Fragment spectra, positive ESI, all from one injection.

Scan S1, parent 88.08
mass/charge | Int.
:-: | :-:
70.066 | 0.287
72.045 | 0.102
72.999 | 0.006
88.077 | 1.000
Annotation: No confident match or formula. It comes off at 108 s.

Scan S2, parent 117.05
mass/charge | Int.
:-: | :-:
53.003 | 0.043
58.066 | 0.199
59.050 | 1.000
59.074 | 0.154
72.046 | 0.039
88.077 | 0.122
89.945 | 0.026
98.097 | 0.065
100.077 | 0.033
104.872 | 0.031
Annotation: Low-mass fragments fit 58.066 C3H8N+. It comes off at 289 s.

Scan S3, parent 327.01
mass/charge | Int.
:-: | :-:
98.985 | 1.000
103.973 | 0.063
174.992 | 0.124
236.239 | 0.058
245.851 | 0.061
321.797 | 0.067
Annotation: Reads as inorganic or metal-containing ion. It comes off at 61 s.

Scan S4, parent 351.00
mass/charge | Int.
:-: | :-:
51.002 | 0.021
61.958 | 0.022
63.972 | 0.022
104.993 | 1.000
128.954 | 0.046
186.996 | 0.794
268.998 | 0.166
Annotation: Likely salt cluster ion: C8H12O8Na5+. It comes off at 989 s.

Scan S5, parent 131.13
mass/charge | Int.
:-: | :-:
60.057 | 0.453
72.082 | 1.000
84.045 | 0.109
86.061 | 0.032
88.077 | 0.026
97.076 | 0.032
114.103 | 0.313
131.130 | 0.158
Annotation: Low-mass fragments fit 72.082 C4H10N+. It comes off at 825 s.

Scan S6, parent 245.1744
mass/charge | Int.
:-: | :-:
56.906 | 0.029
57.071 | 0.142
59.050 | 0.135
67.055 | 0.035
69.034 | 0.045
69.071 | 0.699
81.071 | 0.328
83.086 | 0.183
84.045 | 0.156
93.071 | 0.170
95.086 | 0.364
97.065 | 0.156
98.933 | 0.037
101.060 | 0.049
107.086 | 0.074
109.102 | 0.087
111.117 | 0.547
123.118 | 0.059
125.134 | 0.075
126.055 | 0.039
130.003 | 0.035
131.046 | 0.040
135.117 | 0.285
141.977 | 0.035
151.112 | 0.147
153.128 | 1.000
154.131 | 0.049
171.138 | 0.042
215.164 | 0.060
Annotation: Low-mass fragments fit 125.134 C9H17+, 123.118 C9H15+, 111.117 C8H15+, 109.102 C8H13+, 97.065 C6H9O+, 95.086 C7H11+, 83.086 C6H11+, 81.071 C6H9+, 69.071 C5H9+, 59.050 C3H7O+, 57.071 C4H9+. It comes off at 401 s.

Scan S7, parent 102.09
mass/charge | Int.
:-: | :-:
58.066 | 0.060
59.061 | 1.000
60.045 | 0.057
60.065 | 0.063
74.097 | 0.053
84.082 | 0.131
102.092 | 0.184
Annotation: Low-mass fragments fit 59.061 C2H7N2+, 58.066 C3H8N+. It comes off at 265 s.

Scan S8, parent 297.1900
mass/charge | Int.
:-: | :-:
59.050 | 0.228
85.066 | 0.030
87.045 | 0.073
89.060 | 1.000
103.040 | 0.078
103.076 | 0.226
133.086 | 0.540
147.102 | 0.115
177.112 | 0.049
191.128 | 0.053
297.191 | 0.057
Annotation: Low-mass fragments fit 103.076 C5H11O2+, 89.060 C4H9O2+, 87.045 C4H7O2+, 59.050 C3H7O+. It comes off at 93 s.

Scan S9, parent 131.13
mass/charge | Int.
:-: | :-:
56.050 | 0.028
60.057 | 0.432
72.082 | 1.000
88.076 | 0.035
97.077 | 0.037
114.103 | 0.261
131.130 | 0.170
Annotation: Low-mass fragments fit 72.082 C4H10N+. It comes off at 786 s.

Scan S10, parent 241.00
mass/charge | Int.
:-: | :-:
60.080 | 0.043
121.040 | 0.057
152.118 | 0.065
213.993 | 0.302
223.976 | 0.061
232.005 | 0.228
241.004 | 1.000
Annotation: No annotation. It comes off at 1164 s.

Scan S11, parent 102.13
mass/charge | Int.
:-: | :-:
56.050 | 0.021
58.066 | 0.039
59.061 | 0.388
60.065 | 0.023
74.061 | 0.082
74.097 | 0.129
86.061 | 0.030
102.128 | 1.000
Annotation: Low-mass fragments fit 74.097 C4H12N+, 58.066 C3H8N+. It comes off at 727 s.

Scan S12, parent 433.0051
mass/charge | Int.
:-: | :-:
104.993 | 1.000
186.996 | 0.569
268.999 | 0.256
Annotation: Likely salt cluster ion: C10H15O10Na6+. It comes off at 990 s.

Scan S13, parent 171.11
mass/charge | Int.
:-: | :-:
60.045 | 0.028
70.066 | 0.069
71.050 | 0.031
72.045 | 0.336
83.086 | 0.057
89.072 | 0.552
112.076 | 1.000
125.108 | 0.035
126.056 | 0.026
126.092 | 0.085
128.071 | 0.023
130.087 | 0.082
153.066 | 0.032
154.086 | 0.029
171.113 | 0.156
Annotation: Low-mass fragments fit 89.072 C3H9N2O+. It comes off at 623 s.

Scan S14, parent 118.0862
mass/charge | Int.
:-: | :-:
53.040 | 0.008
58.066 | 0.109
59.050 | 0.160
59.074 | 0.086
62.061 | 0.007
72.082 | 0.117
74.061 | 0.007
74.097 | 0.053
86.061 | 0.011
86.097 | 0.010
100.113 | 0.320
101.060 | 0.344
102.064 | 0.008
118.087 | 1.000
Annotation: Low-mass fragments fit 101.060 C5H9O2+, 74.097 C4H12N+, 72.082 C4H10N+, 59.050 C3H7O+, 58.066 C3H8N+. It comes off at 428 s.

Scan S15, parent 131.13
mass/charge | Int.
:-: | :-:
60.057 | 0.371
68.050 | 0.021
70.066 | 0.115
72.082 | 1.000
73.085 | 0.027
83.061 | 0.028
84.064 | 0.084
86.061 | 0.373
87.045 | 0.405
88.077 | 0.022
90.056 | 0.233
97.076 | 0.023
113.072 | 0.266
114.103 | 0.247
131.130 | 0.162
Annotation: Low-mass fragments fit 72.082 C4H10N+, 70.066 C4H8N+. It comes off at 670 s.

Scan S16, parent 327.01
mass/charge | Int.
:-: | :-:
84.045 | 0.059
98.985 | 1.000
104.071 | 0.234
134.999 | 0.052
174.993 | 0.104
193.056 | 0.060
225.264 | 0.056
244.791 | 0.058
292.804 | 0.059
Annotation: Low-mass fragments fit 104.071 C4H10NO2+, 84.045 C4H6NO+. It comes off at 728 s.

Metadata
Source: Sphingomonas_sp
MS platform: Q Exactive
Preparation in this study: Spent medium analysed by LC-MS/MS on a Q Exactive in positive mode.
Sample metadata: treatment: bacterial isolate incubation in plant exudates; material: spent medium; strain: URHD0057; method: Q Exactive, positive mode, LC-MS/MS
Project: Avena isolates exudates uptake
Accession: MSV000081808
